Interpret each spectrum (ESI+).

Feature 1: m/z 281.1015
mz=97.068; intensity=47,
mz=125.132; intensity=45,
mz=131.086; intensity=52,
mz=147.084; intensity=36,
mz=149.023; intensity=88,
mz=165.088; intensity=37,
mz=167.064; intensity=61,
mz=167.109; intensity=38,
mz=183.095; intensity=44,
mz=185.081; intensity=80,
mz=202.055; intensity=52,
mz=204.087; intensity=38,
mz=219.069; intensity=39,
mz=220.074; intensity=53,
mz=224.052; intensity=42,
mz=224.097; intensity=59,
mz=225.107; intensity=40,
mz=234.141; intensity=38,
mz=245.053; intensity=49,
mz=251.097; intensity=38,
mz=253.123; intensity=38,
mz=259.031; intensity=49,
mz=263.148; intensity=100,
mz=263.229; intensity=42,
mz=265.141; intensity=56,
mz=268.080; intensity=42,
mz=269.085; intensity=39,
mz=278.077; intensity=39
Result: Ion formula probably C14H17O6+. A better scan would help confirm this. Some main peaks are unassigned, so the spectrum may be mixed. RT = 180 s

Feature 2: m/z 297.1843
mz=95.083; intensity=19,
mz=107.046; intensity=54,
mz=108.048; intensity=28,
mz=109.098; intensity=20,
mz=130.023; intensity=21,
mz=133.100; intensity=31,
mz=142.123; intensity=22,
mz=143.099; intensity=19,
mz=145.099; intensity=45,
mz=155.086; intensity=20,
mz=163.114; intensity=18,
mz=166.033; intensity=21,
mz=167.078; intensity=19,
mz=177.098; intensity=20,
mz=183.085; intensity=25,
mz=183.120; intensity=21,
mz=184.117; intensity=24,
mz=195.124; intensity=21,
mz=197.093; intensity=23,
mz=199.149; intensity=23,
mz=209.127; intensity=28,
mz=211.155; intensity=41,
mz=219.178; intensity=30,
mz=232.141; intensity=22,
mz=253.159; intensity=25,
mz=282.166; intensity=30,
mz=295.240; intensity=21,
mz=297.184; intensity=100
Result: Composition C20H25O2+; not identified further. A better scan would help confirm this. Some main peaks are unassigned, so the spectrum may be mixed. RT = 283 s

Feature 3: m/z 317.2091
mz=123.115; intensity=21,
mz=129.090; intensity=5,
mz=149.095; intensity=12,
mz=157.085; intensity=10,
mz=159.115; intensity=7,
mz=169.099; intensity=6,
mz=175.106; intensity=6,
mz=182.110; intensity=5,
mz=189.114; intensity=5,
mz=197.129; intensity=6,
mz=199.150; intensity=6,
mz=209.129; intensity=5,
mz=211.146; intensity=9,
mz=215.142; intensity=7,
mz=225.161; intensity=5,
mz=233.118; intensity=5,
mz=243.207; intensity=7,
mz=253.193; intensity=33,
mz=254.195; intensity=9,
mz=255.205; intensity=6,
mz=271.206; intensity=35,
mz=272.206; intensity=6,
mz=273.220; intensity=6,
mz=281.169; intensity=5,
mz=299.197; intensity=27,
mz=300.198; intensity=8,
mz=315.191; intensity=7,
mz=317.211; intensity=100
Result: Precursor loses H2O to 299.197, CO2 to 273.220, CH2O2 + H2O to 253.193. RT = 290 s

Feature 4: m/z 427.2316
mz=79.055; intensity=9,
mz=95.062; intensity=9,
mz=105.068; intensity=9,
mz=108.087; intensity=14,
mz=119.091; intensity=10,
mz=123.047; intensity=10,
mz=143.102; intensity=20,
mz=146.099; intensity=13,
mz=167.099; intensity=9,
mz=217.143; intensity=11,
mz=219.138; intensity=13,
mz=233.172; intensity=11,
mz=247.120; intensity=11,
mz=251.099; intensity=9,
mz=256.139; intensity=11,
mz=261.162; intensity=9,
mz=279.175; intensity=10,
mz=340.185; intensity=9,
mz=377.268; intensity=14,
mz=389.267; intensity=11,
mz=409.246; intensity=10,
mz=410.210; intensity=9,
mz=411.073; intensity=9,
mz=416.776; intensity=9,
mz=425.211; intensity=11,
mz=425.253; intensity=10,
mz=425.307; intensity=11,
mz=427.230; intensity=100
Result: Composition C20H36NaO8+; not identified further. Another ion of the same compound would help confirm this. RT = 271 s

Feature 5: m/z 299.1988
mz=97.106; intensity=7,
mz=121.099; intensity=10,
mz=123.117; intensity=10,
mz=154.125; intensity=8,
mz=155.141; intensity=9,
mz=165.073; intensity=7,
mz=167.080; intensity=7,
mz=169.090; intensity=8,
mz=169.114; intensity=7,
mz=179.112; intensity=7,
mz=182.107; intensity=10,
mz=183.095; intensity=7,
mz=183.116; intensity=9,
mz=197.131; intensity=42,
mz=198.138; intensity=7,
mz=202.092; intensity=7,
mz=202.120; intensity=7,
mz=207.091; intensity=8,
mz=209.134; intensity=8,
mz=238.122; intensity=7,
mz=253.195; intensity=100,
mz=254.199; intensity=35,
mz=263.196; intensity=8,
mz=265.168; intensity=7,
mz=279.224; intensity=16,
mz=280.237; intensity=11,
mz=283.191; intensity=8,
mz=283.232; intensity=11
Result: Ion formula probably C20H27O2+. A better scan would help confirm this. RT = 310 s

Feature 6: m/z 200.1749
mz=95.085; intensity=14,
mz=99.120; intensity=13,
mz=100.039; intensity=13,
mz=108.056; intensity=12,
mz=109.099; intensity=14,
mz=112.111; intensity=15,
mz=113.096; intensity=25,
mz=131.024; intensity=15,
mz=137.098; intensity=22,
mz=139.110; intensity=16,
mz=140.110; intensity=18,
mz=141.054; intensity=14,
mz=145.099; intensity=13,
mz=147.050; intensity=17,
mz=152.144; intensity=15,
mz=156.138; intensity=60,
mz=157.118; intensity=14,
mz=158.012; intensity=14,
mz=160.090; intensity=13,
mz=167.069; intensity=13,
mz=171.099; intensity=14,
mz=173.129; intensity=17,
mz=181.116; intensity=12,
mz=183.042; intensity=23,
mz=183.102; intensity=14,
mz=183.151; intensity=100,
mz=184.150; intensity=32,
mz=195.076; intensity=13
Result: Ion formula probably C10H22N3O+. A better scan would help confirm this. RT = 228 s

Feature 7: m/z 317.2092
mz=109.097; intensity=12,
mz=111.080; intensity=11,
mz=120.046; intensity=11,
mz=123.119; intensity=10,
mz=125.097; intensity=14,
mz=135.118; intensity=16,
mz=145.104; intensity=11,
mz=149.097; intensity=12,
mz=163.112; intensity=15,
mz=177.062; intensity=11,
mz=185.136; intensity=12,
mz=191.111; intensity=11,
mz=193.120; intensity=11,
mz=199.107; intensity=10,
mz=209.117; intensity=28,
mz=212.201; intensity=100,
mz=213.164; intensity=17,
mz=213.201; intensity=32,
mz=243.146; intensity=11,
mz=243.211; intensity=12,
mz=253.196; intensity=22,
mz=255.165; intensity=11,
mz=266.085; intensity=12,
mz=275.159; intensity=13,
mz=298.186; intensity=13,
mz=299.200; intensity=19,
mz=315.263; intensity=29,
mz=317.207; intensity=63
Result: Composition C18H30NaO3+; not identified further. Another ion of the same compound would help confirm this. Some main peaks are unassigned, so the spectrum may be mixed. RT = 263 s

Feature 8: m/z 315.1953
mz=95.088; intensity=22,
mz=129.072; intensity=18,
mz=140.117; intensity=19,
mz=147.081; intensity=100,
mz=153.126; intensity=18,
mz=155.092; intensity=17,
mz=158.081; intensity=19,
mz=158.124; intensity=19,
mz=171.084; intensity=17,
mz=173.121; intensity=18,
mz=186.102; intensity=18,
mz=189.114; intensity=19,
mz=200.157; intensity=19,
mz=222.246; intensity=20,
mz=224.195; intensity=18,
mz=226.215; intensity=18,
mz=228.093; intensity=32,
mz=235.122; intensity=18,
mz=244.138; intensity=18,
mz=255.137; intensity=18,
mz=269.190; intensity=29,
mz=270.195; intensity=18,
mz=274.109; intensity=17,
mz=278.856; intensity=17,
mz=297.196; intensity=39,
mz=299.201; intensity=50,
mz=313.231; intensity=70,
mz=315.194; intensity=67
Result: Composition C20H27O3+; not identified further. Some main peaks are unassigned, so the spectrum may be mixed. RT = 300 s

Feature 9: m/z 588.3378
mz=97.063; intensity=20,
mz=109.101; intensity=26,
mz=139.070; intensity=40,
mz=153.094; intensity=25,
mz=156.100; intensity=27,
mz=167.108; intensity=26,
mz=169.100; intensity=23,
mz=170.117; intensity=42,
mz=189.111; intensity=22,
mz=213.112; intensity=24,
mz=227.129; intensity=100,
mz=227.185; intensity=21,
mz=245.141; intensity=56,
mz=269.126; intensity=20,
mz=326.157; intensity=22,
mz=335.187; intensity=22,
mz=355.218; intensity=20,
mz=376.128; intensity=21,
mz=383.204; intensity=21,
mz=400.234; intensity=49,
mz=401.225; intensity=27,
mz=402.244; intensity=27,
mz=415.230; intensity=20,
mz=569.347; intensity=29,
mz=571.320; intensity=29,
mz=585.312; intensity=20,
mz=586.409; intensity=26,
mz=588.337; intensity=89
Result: Low-mass fragments fit 167.108 C10H15O2+, 109.101 C8H13+. RT = 307 s

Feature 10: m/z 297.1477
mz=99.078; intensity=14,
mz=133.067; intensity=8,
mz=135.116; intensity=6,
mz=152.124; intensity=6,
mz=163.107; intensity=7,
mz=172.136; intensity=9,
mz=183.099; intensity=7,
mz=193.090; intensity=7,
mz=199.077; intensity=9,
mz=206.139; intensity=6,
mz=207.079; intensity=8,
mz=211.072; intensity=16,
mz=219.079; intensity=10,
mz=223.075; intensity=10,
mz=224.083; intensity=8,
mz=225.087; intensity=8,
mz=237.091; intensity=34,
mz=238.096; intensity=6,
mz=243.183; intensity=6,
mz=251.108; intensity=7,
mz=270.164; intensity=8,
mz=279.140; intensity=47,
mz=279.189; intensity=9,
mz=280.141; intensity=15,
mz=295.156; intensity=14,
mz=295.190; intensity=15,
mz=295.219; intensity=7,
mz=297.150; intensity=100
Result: Ion formula probably C19H21O3+. RT = 255 s

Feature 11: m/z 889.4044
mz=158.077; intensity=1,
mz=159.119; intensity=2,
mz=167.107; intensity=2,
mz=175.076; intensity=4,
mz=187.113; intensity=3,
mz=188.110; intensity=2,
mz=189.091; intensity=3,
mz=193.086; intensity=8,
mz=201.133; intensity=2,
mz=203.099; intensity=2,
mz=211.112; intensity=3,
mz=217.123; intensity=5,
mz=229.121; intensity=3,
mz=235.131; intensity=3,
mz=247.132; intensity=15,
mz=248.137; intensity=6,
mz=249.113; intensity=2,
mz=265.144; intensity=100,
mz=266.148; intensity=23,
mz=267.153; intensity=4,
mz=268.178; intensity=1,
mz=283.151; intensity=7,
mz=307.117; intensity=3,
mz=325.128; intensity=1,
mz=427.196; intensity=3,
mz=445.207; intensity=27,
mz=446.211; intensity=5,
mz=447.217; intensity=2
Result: Ion formula probably C42H65O20+. RT = 187 s.
Assigned peaks: 193.086 C11H13O3+ | 217.123 C14H17O2+ | 247.132 C15H19O3+ | 265.144 C15H21O4+ | 445.207 C21H33O10+

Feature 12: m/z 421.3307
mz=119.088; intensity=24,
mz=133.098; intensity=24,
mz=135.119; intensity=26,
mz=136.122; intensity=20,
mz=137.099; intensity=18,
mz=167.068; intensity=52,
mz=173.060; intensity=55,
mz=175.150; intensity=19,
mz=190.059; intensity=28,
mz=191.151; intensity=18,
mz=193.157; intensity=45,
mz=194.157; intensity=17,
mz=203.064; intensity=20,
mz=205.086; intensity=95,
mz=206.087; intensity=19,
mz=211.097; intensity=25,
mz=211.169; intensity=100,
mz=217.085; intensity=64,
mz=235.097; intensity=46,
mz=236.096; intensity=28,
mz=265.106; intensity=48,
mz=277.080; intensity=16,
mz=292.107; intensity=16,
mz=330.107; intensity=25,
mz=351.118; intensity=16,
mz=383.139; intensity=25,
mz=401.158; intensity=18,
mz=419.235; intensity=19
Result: Ion formula probably C26H45O4+. Some main peaks are unassigned, so the spectrum may be mixed. RT = 243 s

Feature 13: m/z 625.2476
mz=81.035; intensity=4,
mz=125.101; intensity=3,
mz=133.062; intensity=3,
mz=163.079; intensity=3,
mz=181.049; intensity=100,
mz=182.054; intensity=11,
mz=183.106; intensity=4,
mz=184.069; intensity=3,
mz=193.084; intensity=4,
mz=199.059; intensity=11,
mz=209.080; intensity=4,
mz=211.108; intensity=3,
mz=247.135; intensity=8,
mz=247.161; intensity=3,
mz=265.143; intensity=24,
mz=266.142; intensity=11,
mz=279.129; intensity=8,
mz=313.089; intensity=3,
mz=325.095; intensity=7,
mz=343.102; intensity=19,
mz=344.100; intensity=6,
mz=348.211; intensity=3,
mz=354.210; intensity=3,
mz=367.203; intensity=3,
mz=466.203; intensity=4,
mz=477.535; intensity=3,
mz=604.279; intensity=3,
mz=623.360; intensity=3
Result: Ion formula probably C30H41O14+. A better scan would help confirm this. RT = 225 s.
Assigned peaks: 181.049 C9H9O4+ | 199.059 C9H11O5+ | 209.080 C11H13O4+ | 265.143 C15H21O4+ | 343.102 C15H19O9+

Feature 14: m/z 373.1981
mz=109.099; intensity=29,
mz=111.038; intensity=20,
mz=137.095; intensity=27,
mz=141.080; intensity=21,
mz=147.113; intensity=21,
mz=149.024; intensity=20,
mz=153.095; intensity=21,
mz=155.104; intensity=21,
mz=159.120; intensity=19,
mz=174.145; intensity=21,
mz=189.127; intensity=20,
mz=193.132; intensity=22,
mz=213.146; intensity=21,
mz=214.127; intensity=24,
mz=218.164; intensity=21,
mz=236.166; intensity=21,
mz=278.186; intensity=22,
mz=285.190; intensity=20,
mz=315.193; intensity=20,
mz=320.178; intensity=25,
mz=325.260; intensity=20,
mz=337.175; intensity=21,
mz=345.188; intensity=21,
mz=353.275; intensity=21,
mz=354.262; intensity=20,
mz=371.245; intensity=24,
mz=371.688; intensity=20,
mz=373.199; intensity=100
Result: Ion formula probably C20H30NaO5+. Some main peaks are unassigned, so the spectrum may be mixed. RT = 313 s

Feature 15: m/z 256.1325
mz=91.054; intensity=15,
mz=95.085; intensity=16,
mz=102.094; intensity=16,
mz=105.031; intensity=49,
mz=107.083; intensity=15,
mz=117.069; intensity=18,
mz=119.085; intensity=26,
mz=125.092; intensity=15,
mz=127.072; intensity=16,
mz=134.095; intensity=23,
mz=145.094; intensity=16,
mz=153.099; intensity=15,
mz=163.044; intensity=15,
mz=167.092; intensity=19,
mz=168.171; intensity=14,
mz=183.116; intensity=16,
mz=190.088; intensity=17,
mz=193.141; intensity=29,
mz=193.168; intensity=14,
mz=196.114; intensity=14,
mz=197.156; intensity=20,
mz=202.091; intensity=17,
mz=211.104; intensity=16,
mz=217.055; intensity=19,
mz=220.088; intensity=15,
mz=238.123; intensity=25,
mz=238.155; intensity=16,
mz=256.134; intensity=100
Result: Ion formula probably C16H18NO2+. A better scan would help confirm this. Some main peaks are unassigned, so the spectrum may be mixed. RT = 252 s

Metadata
Listed for the study as a whole: Homo sapiens, environmental samples
Mass spectrometer: maXis
Preparation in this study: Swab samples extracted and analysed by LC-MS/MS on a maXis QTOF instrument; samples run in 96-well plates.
This injection: material: house wall surface
Title: Amazon skin and environmental samples
Repository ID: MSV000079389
